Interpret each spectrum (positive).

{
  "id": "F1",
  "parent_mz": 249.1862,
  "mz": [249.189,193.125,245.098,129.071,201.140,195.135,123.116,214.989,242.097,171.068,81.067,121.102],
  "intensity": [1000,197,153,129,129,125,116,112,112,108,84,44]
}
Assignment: Neutral losses: C4H8 to 193.125. By mass alone: 121.102 C9H13+. Formula: undetermined. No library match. Retention time: 288 s.

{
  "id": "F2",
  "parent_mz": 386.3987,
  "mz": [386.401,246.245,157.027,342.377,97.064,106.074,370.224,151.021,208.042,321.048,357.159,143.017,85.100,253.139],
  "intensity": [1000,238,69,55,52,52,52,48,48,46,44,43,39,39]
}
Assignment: Best ion formula, uncertain: C24H52NO2+. A better scan would help confirm this. Retention time: 292 s.

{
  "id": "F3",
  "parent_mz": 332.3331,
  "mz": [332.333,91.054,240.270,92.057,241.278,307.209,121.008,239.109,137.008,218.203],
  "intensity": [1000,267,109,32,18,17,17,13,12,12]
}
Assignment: Tentatively Benzyl-dimethyl-tetradecylammonium, CCCCCCCCCCCCCC[N+](C)(C)Cc1ccccc1 or a related isomer (C23H42N, [M]+). Confidence 0.58. Retention time: 293 s.
Structure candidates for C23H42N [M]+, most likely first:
- Benzyl-dimethyl-tetradecylammonium, CCCCCCCCCCCCCC[N+](C)(C)Cc1ccccc1 58%
- something else 42%
Annotated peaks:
- m/z 332.333 precursor
- m/z 240.270 C16H34N+ loss of C7H8
- m/z 91.054 C7H7+

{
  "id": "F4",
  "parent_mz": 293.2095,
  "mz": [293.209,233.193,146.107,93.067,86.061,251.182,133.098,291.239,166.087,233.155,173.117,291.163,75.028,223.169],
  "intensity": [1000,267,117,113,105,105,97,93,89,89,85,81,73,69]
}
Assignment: By mass alone: 86.061 C4H8NO+. Formula: undetermined. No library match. Retention time: 294 s.

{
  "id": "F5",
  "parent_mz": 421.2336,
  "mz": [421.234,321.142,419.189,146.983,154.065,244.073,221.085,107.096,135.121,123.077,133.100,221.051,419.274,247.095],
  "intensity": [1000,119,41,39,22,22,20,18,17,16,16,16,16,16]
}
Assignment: Composition C18H39NaO7P+; not identified further. Retention time: 296 s.

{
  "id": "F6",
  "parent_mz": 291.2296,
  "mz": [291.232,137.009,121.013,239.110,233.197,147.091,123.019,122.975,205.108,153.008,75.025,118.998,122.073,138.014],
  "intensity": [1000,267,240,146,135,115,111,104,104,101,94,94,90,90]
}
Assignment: Formula: undetermined. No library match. Retention time: 304 s.

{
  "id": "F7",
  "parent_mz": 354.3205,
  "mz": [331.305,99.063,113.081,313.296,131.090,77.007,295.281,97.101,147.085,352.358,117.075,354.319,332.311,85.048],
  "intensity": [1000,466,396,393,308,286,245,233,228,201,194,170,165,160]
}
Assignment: By mass alone: 97.101 C7H13+. Formula: undetermined. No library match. Retention time: 307 s.

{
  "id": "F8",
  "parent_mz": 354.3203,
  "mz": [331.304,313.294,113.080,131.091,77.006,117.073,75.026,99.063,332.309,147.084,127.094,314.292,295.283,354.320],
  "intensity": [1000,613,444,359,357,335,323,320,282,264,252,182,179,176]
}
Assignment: Formula: undetermined. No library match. Retention time: 308 s.

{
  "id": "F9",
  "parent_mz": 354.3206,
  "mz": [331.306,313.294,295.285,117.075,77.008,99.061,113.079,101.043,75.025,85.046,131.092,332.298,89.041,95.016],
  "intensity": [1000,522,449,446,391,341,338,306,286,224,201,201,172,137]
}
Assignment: Formula: undetermined. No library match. Retention time: 310 s.

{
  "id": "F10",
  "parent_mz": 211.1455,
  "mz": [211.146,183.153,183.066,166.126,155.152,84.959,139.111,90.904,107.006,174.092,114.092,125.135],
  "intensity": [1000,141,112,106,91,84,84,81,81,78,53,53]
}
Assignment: Best ion formula, uncertain: C11H19N2O2+. Retention time: 312 s.

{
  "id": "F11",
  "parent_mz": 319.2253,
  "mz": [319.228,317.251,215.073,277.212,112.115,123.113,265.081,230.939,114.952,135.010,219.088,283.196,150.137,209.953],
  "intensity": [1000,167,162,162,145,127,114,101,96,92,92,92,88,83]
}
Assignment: Composition C18H32NaO3+; not identified further. This ion alone may not settle the call. Retention time: 317 s.

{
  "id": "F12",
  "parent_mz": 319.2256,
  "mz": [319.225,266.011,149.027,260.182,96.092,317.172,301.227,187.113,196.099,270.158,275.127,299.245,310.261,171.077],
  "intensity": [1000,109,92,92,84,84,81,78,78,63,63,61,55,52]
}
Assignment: Composition C18H32NaO3+; not identified further. This ion alone may not settle the call. Retention time: 319 s.

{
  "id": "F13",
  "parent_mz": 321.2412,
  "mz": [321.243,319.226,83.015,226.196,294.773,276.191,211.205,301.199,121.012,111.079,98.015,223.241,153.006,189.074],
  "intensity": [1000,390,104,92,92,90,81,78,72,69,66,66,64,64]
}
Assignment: Composition C18H34NaO3+; not identified further. This ion alone may not settle the call. Retention time: 325 s.

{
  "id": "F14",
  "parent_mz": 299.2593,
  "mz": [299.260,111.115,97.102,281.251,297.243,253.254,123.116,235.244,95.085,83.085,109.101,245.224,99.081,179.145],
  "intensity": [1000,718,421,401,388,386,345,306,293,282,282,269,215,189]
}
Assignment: Composition C18H35O3+; not identified further. Retention time: 326 s.

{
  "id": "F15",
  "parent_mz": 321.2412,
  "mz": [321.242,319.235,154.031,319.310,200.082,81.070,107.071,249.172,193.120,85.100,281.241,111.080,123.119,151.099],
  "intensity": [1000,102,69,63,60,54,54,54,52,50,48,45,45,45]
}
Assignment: Composition C18H34NaO3+; not identified further. This ion alone may not settle the call. Retention time: 326 s.

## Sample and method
Organism listed for the study: Homo sapiens
Acquired on: maXis
Material: culture supernatant
Method: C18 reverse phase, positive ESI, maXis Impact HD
Medium: brain heart infusion broth
Setting: aerobic
Strain: Lactobacillus crispatus EX533959VC07
Extract: SPE, 100% methanol elution
Study: HMP cultures full set
